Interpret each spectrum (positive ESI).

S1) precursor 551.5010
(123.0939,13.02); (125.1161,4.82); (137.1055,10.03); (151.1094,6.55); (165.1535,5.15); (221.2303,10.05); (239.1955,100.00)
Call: Composition C35H67O4+; not identified further. A better scan would help confirm this. Much of the strong signal is not assigned to this ion. tR 28.0 min.

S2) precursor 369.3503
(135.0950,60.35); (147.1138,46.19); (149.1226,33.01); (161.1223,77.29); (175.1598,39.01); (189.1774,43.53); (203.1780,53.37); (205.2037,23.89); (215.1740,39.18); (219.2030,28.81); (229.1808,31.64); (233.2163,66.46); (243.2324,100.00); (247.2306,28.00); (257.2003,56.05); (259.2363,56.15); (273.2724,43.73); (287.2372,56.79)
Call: Best ion formula, uncertain: C27H45+. A better scan would help confirm this. Much of the strong signal is not assigned to this ion. tR 28.0 min.

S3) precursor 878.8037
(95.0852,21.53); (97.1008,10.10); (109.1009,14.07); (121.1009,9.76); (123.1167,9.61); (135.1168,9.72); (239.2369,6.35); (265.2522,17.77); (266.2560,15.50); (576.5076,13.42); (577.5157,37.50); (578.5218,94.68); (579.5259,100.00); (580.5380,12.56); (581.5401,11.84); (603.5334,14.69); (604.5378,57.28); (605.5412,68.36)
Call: Best ion formula, uncertain: C55H106NO6+. What was isolated is the M+2 isotope of that ion. tR 28.1 min.

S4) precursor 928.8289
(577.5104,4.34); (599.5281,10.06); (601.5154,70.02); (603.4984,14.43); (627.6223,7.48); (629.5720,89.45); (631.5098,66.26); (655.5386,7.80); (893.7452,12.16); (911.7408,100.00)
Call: Composition C59H110NO6+; not identified further. tR 28.1 min.

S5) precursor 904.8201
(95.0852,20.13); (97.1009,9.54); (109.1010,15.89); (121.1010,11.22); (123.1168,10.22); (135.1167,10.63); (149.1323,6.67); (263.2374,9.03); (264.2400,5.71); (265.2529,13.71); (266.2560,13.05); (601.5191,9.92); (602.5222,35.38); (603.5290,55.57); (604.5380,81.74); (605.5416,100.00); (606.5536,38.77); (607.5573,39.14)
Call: Best ion formula, uncertain: C57H108NO6+. What was isolated is the M+2 isotope of that ion. tR 28.1 min.

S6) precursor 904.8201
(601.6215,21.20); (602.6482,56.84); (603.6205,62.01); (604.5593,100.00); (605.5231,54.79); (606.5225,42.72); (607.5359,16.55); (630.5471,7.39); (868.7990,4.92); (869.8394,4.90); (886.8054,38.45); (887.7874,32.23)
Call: Best ion formula, uncertain: C57H108NO6+. What was isolated is the M+2 isotope of that ion. tR 28.1 min.

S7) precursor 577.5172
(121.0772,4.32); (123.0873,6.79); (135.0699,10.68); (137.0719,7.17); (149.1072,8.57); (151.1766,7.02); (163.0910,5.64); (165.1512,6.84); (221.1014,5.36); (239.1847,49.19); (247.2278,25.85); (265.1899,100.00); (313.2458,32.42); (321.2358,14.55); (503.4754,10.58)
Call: Composition C37H69O4+; not identified further. A better scan would help confirm this. Much of the strong signal is not assigned to this ion. tR 28.1 min.

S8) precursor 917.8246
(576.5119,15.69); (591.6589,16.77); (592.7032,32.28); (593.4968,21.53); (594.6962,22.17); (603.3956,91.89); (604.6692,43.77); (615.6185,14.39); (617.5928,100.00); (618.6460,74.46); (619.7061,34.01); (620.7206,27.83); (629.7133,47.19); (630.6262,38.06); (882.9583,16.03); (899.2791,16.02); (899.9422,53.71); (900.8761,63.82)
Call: Best ion formula, uncertain: C57H109N2O6+. A better scan would help confirm this. tR 28.1 min.

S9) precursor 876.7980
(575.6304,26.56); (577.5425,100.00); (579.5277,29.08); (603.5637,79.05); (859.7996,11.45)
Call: Composition C55H106NO6+; not identified further. A better scan would help confirm this. tR 28.1 min.

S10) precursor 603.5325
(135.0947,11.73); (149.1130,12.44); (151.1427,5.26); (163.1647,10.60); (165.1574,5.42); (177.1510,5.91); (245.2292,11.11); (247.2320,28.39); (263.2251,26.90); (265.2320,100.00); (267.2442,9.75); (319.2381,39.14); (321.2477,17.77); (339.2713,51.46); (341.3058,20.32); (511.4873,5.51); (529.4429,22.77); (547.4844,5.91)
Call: Best ion formula, uncertain: C39H71O4+. Much of the strong signal is not assigned to this ion. tR 28.1 min.

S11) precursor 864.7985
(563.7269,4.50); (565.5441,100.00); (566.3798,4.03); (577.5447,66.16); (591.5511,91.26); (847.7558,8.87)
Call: Best ion formula, uncertain: C54H106NO6+. Confidence 0.59. tR 28.1 min.

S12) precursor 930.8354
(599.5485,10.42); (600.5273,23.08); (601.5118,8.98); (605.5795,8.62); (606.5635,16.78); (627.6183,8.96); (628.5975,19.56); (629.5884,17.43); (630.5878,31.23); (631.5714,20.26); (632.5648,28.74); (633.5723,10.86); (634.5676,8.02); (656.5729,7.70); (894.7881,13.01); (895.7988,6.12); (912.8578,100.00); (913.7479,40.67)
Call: Composition C59H110NO6+; not identified further. What was isolated is the M+2 isotope of that ion. tR 28.2 min.

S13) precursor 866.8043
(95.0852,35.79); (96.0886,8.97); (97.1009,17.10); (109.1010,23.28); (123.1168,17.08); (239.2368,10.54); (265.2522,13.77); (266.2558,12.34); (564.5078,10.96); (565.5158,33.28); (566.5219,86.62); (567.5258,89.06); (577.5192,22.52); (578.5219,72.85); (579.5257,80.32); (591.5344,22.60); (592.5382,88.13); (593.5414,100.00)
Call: Composition C54H106NO6+; not identified further. What was isolated is the M+2 isotope of that ion. tR 28.2 min.

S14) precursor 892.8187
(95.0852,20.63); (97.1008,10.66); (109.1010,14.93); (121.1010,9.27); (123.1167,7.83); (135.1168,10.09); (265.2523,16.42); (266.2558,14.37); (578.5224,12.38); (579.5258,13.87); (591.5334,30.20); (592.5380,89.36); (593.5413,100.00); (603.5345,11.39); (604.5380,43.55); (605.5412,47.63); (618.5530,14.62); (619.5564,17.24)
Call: Best ion formula, uncertain: C56H108NO6+. What was isolated is the M+2 isotope of that ion. tR 28.2 min.

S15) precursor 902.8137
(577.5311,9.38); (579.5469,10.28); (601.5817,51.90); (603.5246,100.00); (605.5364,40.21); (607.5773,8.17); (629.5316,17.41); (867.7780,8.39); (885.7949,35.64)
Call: Composition C57H108NO6+; not identified further. A better scan would help confirm this. tR 28.2 min.

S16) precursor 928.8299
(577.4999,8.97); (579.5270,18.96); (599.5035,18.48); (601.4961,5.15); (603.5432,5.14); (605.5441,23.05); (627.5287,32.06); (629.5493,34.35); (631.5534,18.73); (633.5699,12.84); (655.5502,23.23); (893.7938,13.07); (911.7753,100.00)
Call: Composition C59H110NO6+; not identified further. tR 28.2 min.

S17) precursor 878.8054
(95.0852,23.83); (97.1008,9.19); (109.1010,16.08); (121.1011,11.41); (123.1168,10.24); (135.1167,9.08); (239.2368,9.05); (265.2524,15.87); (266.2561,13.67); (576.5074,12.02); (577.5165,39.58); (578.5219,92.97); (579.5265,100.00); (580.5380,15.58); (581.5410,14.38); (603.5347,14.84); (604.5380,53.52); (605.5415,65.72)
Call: Composition C55H106NO6+; not identified further. What was isolated is the M+2 isotope of that ion. tR 28.2 min.

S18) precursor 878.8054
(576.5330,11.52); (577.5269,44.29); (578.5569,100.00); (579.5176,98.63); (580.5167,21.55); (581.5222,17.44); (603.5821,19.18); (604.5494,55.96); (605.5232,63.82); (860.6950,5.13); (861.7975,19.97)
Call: Composition C55H106NO6+; not identified further. What was isolated is the M+2 isotope of that ion. tR 28.2 min.

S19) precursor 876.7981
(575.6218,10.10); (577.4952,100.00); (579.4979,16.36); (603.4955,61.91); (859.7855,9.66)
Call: Best ion formula, uncertain: C55H106NO6+. Much of the strong signal is not assigned to this ion. tR 28.3 min.

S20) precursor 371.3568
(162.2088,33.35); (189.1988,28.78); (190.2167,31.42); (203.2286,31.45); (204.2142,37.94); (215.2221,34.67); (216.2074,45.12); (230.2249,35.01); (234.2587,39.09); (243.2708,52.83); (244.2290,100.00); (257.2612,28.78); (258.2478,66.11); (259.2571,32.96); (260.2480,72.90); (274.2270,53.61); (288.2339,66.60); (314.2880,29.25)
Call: Best ion formula, uncertain: C27H45+. What was isolated is the M+2 isotope of that ion. tR 28.3 min.

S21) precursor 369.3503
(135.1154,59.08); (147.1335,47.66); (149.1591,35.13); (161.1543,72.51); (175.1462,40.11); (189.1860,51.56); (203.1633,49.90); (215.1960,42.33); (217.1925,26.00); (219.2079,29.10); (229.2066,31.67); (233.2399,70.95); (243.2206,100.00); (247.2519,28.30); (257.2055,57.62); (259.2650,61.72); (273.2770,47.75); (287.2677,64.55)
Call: Best ion formula, uncertain: C27H45+. A better scan would help confirm this. Much of the strong signal is not assigned to this ion. tR 28.3 min.

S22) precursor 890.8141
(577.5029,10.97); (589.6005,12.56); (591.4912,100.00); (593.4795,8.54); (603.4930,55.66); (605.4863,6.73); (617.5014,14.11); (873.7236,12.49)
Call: Composition C56H108NO6+; not identified further. A better scan would help confirm this. tR 28.3 min.

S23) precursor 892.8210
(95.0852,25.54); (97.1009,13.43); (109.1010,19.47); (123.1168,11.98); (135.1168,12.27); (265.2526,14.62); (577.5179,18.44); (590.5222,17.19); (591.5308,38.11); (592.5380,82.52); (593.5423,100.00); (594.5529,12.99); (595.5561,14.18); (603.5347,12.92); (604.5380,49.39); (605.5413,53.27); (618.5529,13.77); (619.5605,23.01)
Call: Composition C56H108NO6+; not identified further. What was isolated is the M+2 isotope of that ion. tR 28.3 min.

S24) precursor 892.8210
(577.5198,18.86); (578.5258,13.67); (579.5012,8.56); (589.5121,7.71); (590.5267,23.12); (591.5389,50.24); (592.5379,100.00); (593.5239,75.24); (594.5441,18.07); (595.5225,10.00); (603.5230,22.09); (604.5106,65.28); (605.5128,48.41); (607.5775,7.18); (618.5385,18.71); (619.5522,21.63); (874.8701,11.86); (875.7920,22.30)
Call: Composition C56H108NO6+; not identified further. What was isolated is the M+2 isotope of that ion. tR 28.3 min.

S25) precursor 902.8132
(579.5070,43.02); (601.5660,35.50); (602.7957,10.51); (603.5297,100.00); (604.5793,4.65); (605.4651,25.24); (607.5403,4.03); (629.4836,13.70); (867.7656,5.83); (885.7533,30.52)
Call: Composition C57H108NO6+; not identified further. tR 28.4 min.

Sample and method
Organism: Homo sapiens
Material: plasma
Method: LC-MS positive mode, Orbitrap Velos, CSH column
Extract: modified Folch chloroform/methanol
Dataset: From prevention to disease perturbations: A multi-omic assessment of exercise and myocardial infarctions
